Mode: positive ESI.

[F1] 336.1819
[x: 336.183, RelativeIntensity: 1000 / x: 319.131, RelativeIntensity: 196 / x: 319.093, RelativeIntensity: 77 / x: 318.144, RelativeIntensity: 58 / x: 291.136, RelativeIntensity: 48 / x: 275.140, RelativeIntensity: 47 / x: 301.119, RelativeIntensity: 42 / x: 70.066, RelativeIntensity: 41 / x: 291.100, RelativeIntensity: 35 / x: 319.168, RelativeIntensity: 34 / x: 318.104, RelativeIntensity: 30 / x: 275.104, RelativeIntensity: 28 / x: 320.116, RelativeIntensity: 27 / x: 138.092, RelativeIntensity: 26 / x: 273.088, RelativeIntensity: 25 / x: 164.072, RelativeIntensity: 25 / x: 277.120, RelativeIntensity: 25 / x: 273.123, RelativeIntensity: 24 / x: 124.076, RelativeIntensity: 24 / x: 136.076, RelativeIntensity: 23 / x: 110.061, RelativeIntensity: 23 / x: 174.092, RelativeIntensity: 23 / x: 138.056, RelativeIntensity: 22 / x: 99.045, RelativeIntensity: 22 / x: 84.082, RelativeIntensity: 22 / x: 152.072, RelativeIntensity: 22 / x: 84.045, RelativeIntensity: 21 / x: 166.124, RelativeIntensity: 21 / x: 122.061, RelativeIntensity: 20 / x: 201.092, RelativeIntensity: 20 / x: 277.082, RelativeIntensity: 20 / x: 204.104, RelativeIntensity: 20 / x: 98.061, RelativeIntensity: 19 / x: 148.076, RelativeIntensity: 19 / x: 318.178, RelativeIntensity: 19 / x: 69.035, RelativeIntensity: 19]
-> By mass alone: 166.124 C10H16NO+, 152.072 C8H10NO2+, 122.061 C7H8NO+, 110.061 C6H8NO+, 99.045 C5H7O2+, 98.061 C5H8NO+, 84.082 C5H10N+, 84.045 C4H6NO+, 70.066 C4H8N+, 69.035 C4H5O+. tR 168 s.

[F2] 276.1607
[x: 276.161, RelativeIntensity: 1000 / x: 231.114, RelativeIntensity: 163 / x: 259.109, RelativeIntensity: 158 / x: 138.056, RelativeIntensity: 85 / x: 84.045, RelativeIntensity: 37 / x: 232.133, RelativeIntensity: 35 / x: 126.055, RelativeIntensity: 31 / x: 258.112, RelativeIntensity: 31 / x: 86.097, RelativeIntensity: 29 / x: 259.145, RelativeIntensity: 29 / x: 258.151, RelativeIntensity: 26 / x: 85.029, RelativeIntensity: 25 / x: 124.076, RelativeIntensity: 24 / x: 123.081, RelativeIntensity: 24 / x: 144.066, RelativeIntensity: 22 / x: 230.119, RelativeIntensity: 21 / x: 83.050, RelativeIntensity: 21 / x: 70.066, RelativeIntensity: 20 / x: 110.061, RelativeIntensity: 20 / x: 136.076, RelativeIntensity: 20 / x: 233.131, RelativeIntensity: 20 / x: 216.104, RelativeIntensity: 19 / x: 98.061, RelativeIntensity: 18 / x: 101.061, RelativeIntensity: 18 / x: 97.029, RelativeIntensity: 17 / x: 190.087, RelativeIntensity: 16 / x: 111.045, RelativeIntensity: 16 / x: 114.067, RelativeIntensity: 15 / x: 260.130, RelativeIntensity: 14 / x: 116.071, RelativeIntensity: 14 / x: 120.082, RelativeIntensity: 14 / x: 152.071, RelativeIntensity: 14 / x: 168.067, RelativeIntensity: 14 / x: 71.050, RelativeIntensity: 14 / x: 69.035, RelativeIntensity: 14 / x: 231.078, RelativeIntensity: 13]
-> Best ion formula, uncertain: C16H22NO3+. tR 169 s.
Fragment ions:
  276.161 = precursor
  260.130 = C15H18NO3+ loss of CH4
  258.151 = C16H20NO2+ loss of H2O
  230.119 = C14H16NO2+ loss of C2H6O
  216.104 = C13H14NO2+ loss of C3H8O
  190.087 = C11H12NO2+ loss of C5H10O
  168.067 = C8H10NO3+
  152.071 = C8H10NO2+
  144.066 = C6H10NO3+
  138.056 = C7H8NO2+
  136.076 = C8H10NO+
  126.055 = C6H8NO2+
  124.076 = C7H10NO+
  120.082 = C8H10N+
  116.071 = C5H10NO2+
  111.045 = C6H7O2+
  110.061 = C6H8NO+
  101.061 = C5H9O2+
  98.061 = C5H8NO+
  97.029 = C5H5O2+
  86.097 = C5H12N+
  85.029 = C4H5O2+
  84.045 = C4H6NO+
  83.050 = C5H7O+
  71.050 = C4H7O+
  70.066 = C4H8N+
  69.035 = C4H5O+

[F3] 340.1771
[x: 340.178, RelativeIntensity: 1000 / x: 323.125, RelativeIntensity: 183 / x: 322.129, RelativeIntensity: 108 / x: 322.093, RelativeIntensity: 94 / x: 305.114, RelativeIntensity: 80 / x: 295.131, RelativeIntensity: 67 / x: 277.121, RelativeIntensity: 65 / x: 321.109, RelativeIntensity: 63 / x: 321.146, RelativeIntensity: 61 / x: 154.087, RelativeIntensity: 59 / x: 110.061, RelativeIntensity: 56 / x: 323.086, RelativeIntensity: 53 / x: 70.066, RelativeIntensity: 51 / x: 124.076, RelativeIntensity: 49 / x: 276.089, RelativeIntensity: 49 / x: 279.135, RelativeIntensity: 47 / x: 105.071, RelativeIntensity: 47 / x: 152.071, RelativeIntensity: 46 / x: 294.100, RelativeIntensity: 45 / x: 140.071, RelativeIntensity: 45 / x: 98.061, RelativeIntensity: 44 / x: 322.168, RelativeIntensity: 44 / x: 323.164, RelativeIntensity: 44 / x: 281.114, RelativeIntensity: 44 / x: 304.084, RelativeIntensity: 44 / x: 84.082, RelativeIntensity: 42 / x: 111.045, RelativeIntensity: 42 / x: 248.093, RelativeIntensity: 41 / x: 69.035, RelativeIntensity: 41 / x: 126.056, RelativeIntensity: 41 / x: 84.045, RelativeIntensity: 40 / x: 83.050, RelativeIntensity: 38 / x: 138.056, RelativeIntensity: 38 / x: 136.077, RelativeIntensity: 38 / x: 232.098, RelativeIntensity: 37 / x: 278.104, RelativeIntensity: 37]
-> Best ion formula, uncertain: C17H26NO6+. tR 169 s.

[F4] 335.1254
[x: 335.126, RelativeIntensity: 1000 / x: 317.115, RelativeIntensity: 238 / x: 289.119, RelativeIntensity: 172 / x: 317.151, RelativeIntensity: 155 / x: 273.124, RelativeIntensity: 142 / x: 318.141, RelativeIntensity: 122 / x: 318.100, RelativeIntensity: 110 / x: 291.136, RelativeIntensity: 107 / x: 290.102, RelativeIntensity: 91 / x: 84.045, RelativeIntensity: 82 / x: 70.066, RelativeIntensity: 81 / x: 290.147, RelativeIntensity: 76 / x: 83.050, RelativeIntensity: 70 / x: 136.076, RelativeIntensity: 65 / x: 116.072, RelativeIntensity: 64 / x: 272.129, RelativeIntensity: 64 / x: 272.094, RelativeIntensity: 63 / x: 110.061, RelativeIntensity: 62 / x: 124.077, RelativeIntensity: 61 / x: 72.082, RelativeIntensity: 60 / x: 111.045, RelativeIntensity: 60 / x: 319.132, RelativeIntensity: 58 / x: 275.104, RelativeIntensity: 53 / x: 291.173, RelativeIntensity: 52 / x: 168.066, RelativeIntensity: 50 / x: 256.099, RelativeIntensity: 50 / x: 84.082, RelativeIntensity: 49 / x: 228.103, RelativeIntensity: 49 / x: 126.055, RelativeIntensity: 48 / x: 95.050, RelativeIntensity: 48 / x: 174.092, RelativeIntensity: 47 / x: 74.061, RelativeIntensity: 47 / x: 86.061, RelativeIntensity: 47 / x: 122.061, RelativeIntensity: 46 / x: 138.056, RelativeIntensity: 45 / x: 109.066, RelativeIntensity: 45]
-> Best ion formula, uncertain: C16H19N2O6+. tR 172 s.
Fragment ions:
  335.126 = precursor
  318.100 = C16H16NO6+ loss of NH3
  317.115 = C16H17N2O5+ loss of H2O
  291.136 = C15H19N2O4+ loss of CO2
  289.119 = C15H17N2O4+ loss of CH2O2
  275.104 = C14H15N2O4+ loss of C2H4O2
  273.124 = C15H17N2O3+ loss of CH2O3
  272.094 = C15H14NO4+ loss of CH5NO2
  256.099 = C15H14NO3+ loss of CH5NO3
  228.103 = C14H14NO2+
  174.092 = C11H12NO+
  168.066 = C8H10NO3+
  138.056 = C7H8NO2+
  136.076 = C8H10NO+
  126.055 = C6H8NO2+
  124.077 = C7H10NO+
  122.061 = C7H8NO+
  116.072 = C5H10NO2+
  111.045 = C6H7O2+
  110.061 = C6H8NO+
  109.066 = C7H9O+
  95.050 = C6H7O+
  86.061 = C4H8NO+
  84.082 = C5H10N+
  84.045 = C4H6NO+
  83.050 = C5H7O+
  74.061 = C3H8NO+
  72.082 = C4H10N+
  70.066 = C4H8N+

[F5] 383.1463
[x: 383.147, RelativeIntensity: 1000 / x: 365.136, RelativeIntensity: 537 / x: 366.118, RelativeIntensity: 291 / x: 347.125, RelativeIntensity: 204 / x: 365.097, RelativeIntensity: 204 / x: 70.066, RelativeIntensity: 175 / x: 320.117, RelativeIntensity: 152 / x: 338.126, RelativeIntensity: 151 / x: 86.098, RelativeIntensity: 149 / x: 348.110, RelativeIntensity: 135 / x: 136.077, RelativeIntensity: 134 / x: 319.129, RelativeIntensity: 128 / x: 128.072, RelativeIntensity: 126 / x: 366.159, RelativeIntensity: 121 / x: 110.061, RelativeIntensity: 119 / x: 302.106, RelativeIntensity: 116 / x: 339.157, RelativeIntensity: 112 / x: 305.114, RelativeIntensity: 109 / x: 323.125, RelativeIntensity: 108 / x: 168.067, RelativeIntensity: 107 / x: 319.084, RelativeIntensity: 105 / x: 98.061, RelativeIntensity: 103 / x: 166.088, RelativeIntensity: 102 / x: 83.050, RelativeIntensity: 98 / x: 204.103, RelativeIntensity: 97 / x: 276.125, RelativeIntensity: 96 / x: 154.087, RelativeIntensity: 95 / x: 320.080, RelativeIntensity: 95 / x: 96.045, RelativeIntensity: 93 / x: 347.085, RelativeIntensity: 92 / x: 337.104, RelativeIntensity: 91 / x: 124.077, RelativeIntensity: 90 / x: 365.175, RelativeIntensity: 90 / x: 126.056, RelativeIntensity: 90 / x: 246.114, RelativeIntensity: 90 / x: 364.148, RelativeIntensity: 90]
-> Best ion formula, uncertain: C17H23N2O8+. This scan alone may not settle the call. tR 176 s.
Structure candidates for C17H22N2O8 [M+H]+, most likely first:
  CC(=O)NC1C(Oc2cccc([N+](=O)[O-])c2)OC2COC(C)(C)OC2C1O, p=0.13
  not listed, p=0.87
Fragment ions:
  383.147 = precursor
  365.136 = C17H21N2O7+ loss of H2O
  348.110 = C17H18NO7+ loss of H2O + NH3
  347.125 = C17H19N2O6+ loss of 2 H2O
  339.157 = C16H23N2O6+ loss of CO2
  338.126 = C16H20NO7+ loss of CH3NO
  337.104 = C15H17N2O7+ loss of C2H6O
  323.125 = C15H19N2O6+ loss of C2H4O2
  320.080 = C15H14NO7+ loss of C2H9NO
  319.129 = C16H19N2O5+ loss of CH2O2 + H2O
  319.084 = C16H15O7+ loss of CH8N2O
  305.114 = C15H17N2O5+ loss of C2H6O3
  276.125 = C15H18NO4+
  246.114 = C14H16NO3+
  204.103 = C12H14NO2+
  168.067 = C8H10NO3+
  166.088 = C9H12NO2+
  154.087 = C8H12NO2+
  136.077 = C8H10NO+
  128.072 = C6H10NO2+
  126.056 = C6H8NO2+
  124.077 = C7H10NO+
  110.061 = C6H8NO+
  98.061 = C5H8NO+
  96.045 = C5H6NO+
  86.098 = C5H12N+
  83.050 = C5H7O+
  70.066 = C4H8N+

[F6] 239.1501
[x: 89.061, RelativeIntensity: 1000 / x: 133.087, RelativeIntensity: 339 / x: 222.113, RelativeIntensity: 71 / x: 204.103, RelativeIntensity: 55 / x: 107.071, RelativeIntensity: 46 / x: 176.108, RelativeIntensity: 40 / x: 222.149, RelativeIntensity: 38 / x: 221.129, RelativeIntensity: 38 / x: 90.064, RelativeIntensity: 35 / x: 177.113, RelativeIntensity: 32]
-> Best ion formula, uncertain: C10H23O6+. May be an in-source fragment. tR 176 s.
Fragment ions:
  107.071 = C4H11O3+
  89.061 = C4H9O2+

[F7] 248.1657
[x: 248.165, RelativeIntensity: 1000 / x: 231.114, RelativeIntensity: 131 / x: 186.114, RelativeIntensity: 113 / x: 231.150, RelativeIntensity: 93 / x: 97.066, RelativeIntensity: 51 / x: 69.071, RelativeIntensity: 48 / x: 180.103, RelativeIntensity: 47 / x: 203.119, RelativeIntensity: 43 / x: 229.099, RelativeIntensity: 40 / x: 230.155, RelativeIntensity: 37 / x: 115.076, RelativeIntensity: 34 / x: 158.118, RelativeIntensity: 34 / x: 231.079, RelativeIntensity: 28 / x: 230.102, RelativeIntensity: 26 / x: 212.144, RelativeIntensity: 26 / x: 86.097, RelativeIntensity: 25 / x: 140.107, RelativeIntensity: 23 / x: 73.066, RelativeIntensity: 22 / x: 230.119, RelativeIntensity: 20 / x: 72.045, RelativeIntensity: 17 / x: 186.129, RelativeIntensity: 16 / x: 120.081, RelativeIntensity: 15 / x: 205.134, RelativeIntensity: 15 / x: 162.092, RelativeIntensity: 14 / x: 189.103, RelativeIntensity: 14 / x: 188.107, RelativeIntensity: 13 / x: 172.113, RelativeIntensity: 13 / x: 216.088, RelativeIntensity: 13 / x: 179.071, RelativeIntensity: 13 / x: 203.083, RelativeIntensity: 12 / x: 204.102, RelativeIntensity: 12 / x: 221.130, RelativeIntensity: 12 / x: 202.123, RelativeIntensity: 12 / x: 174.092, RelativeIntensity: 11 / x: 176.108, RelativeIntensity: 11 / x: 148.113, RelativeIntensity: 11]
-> Best ion formula, uncertain: C15H22NO2+. tR 180 s.

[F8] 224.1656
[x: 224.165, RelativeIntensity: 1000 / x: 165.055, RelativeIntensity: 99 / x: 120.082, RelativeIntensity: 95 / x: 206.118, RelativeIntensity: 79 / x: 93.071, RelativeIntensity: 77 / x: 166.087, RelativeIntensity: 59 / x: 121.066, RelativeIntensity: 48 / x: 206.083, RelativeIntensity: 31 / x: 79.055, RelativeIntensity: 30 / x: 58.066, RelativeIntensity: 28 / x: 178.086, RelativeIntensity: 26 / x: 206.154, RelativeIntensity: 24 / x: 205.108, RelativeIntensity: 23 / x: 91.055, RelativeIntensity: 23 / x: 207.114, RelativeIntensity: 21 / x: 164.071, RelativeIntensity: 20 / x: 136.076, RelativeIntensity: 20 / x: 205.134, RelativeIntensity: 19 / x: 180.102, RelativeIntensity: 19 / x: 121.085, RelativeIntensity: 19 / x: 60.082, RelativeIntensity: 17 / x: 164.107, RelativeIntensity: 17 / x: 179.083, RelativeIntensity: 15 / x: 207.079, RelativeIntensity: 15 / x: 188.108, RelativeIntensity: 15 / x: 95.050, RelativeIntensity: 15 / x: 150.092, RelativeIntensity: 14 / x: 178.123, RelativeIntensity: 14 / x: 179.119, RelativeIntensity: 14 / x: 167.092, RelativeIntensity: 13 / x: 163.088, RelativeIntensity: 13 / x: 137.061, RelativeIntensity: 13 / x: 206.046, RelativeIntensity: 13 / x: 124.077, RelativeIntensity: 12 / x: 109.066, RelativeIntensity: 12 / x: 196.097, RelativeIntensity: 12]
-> Best ion formula, uncertain: C13H22NO2+. tR 180 s.
Fragment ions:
  224.165 = precursor
  178.123 = C11H16NO+ loss of C2H6O
  166.087 = C9H12NO2+ loss of C4H10
  164.107 = C10H14NO+ loss of C3H8O
  150.092 = C9H12NO+ loss of C4H10O
  137.061 = C8H9O2+ loss of C5H13N
  136.076 = C8H10NO+ loss of C5H12O
  124.077 = C7H10NO+
  121.066 = C8H9O+
  120.082 = C8H10N+
  109.066 = C7H9O+
  95.050 = C6H7O+
  93.071 = C7H9+
  91.055 = C7H7+
  79.055 = C6H7+
  60.082 = C3H10N+
  58.066 = C3H8N+

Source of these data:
Listed for the study as a whole: Synechococcus, environmental samples
MS platform: Q Exactive
Method: Pos mode, MS2
Project: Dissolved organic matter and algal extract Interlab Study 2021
Keywords: Marine water, Phytoplankton
